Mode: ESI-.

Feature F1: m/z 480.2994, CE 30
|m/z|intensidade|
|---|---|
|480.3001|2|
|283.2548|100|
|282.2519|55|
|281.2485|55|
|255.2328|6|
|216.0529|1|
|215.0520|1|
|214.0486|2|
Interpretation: Tentatively the lipid LPE 18:1 (C23H46NO7P, [M-H]-). The selected precursor is its M+2 isotope peak. tR 3.3 min.

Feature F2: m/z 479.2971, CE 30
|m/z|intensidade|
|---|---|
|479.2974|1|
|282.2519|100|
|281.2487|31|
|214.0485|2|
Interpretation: Ion formula C23H45NO7P-; adduct and structure open. The selected precursor is its M+1 isotope peak. tR 3.3 min.

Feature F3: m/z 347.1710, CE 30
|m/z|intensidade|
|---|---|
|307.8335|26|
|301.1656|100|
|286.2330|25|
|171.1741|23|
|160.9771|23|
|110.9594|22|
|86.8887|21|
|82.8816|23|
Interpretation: Losses from the precursor: CH2O2 to 301.1656. Best ion formula, uncertain: C16H27O8-. Much of the strong signal is not assigned to this ion. tR 3.3 min.

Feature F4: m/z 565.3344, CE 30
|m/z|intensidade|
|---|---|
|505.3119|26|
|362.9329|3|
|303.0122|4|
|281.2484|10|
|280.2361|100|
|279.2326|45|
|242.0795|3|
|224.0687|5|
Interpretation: Ion formula C27H51NO9P-; adduct and structure open. The selected precursor is its M+1 isotope peak. The spectrum may be mixed. tR 3.3 min.

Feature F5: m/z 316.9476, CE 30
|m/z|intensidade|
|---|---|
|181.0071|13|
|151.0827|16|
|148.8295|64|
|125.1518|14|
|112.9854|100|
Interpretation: Reads as inorganic or metal-containing ion. tR 3.2 min.

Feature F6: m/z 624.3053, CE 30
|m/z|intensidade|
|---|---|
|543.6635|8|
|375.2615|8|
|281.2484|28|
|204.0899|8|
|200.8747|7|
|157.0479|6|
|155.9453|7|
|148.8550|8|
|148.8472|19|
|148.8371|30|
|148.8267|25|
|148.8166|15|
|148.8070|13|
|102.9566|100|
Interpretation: Best ion formula, uncertain: C27H53ClNNaO9P-. Another ion of the same compound would help confirm this. tR 3.3 min.

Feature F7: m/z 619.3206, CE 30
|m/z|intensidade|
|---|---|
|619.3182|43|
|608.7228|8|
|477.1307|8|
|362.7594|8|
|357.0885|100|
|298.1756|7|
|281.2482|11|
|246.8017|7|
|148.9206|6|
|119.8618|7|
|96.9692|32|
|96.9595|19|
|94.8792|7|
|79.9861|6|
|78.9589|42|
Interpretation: Tentatively CCCCCC=CCC=CCCCCCCCC(=O)SCCNC(=O)CCNC(=O)C(O)C(C)(C)COP(=O)(O)O or a related isomer (C29H53N2O8PS, [M-H]-). A better scan would help confirm this. tR 3.3 min.
Possible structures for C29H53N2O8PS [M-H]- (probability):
- CCCCCC=CCC=CCCCCCCCC(=O)SCCNC(=O)CCNC(=O)C(O)C(C)(C)COP(=O)(O)O 0.69
- not listed 0.31

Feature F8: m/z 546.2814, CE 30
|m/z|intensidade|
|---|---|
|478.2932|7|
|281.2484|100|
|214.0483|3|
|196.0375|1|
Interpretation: Tentatively the lipid LPE 18:1 (C23H46NO7P, [M-H+HCOONa]-). Another ion of the same compound would help confirm this. tR 3.3 min.

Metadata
Organism or sample type: Helicoverpa armigera
Instrument: Thermo Fusion Tribrid Orbitrap
Preparation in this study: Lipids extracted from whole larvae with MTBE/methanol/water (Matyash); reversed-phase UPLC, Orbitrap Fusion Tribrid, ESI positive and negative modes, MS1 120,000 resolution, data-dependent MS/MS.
This injection: treatment: artificial diet with rCanPI-7 protease inhibitor; material: whole larvae; time: early response (0.5-6 h); medium: artificial diet; method: negative mode
Title: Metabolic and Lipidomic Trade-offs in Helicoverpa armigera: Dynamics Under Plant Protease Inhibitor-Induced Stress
